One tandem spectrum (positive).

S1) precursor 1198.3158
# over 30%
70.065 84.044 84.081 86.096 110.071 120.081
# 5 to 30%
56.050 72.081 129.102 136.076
Small ions: 136.076 C8H10NO+, 129.102 C6H13N2O+, 120.081 C8H10N+, 110.071 C5H8N3+, 86.096 C5H12N+, 84.081 C5H10N+, 84.044 C4H6NO+, 72.081 C4H10N+, 70.065 C4H8N+, 56.050 C3H6N+. It comes off at 287 s.

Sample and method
Source: Mus musculus
MS platform: Q Exactive
Genotype: wild type
Material: blood serum
Extract: 70% methanol
Data set: BAAT knockout mouse metabolome
Tags: Mouse, bile acid, BAAT
